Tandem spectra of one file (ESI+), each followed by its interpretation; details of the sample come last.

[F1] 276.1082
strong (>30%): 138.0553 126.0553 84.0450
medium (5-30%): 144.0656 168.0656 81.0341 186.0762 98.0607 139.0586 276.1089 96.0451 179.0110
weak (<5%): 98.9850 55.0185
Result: Likely N-Acetylmuramic Acid, CC(=O)NC1C(O)OC(CO)C(O)C1OC(C)C(=O)O or a close isomer (C11H19NO8, [M+H-H2O]+). Likely class: Organooxygen compounds. Confidence 0.80. It comes off at 28 s.
Assigned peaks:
- 55.0185 = C3H3O+
- 81.0341 = C5H5O+
- 84.0450 = C4H6NO+
- 96.0451 = C5H6NO+
- 98.0607 = C5H8NO+
- 126.0553 = C6H8NO2+
- 138.0553 = C7H8NO2+
- 144.0656 = C6H10NO3+
- 168.0656 = C8H10NO3+
- 186.0762 = C8H12NO4+ (loss of C3H6O3)
- 276.1089 = C11H18NO7+ (precursor)
Chance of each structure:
- N-Acetylmuramic Acid, CC(=O)NC1C(O)OC(CO)C(O)C1OC(C)C(=O)O as [M+H-H2O]+, p=0.50
- CC(O)=NC1C2OCC(O2)C(O)C1OC(C)C(=O)O as [M+H]+, p=0.13
- none of these, p=0.37

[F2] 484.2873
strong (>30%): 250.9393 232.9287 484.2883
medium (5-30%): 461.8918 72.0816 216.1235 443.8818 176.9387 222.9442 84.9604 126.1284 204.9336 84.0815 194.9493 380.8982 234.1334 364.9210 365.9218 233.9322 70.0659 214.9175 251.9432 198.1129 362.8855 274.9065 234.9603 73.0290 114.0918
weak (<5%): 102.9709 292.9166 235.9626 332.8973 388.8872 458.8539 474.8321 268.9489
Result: Fragments with one fitting formula: 126.1284 C8H16N+, 114.0918 C6H12NO+, 84.0815 C5H10N+, 73.0290 C3H5O2+, 70.0659 C4H8N+. It comes off at 34 s.

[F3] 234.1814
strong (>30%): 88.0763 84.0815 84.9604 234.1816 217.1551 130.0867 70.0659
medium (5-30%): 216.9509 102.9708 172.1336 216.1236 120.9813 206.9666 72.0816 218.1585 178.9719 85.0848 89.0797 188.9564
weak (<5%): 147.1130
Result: C10H24N3O3+; most likely C10H23N3O3 as [M+H]+. No structure assigned. Likely class: Carboxylic acids and derivatives. Confidence 0.79. It comes off at 33 s.
Assigned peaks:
- 70.0659 = C4H8N+
- 72.0816 = C4H10N+
- 84.0815 = C5H10N+
- 88.0763 = C4H10NO+
- 130.0867 = C6H12NO2+
- 147.1130 = C6H15N2O2+ (loss of C4H9NO)
- 172.1336 = C9H18NO2+ (loss of CH6N2O)
- 217.1551 = C10H21N2O3+ (loss of NH3)
- 234.1816 = C10H24N3O3+ (precursor)
Chance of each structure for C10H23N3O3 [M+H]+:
- Hypusine, NCCC(O)CNCCCCC(N)C(=O)O, p=0.24
- NCC(O)CCNCCCCC(N)C(=O)O (in silico), p=0.04
- none of these, p=0.72

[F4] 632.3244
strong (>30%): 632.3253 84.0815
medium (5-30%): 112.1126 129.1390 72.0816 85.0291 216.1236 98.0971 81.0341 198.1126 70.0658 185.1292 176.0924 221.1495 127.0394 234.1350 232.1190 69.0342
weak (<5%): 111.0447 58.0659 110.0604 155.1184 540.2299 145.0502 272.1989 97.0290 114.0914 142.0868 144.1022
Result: Fragments with one fitting formula: 155.1184 C8H15N2O+, 145.0502 C6H9O4+, 129.1390 C7H17N2+, 127.0394 C6H7O3+, 112.1126 C7H14N+, 111.0447 C6H7O2+, 110.0604 C6H8NO+, 98.0971 C6H12N+, 97.0290 C5H5O2+, 85.0291 C4H5O2+, 84.0815 C5H10N+, 81.0341 C5H5O+, 72.0816 C4H10N+, 70.0658 C4H8N+, 69.0342 C4H5O+. It comes off at 31 s.

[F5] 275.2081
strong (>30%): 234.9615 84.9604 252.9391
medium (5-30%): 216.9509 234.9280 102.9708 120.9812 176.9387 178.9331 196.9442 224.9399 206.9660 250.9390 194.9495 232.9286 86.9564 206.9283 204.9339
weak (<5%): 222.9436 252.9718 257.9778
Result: Tentative composition C12H27N4O3+. This ion alone may not settle the call. Some main peaks are unassigned, so the spectrum may be mixed. It comes off at 34 s.

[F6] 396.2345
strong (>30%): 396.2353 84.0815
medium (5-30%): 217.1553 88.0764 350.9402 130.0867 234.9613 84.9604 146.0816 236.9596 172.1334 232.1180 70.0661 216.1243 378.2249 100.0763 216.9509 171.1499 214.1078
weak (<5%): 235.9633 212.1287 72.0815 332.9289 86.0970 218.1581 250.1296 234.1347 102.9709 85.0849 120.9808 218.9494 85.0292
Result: Formula candidates: C16H34N3O8+ 0.11. Losses from the precursor: H2O to 378.2249. Fragments with one fitting formula: 172.1334 C9H18NO2+, 171.1499 C9H19N2O+, 146.0816 C6H12NO3+, 130.0867 C6H12NO2+, 100.0763 C5H10NO+, 88.0764 C4H10NO+, 86.0970 C5H12N+, 84.0815 C5H10N+, 72.0815 C4H10N+. It comes off at 33 s.

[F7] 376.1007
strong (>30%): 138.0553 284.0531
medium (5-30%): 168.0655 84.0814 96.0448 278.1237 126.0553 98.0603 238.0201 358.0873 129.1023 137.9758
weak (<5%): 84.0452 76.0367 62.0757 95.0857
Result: Losses from the precursor: H3PO4 to 278.1237. Fragments with one fitting formula: 138.0553 C7H8NO2+, 129.1023 C6H13N2O+, 126.0553 C6H8NO2+, 98.0603 C5H8NO+, 96.0448 C5H6NO+, 84.0814 C5H10N+. It comes off at 32 s.

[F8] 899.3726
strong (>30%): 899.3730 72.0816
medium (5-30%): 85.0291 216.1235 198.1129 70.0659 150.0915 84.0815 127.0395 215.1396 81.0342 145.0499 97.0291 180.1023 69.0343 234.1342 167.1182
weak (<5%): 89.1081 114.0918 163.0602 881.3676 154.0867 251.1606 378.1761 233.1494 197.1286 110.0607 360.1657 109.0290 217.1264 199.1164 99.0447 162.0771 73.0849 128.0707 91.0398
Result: Fragments with one fitting formula: 167.1182 C9H15N2O+, 154.0867 C8H12NO2+, 150.0915 C9H12NO+, 145.0499 C6H9O4+, 127.0395 C6H7O3+, 114.0918 C6H12NO+, 110.0607 C6H8NO+, 109.0290 C6H5O2+, 97.0291 C5H5O2+, 89.1081 C4H13N2+, 85.0291 C4H5O2+, 84.0815 C5H10N+, 81.0342 C5H5O+, 72.0816 C4H10N+, 70.0659 C4H8N+, 69.0343 C4H5O+. It comes off at 33 s.

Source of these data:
Species: Cyrtopodium glutiniferum
Mass spectrometer: Q Exactive Plus
Preparation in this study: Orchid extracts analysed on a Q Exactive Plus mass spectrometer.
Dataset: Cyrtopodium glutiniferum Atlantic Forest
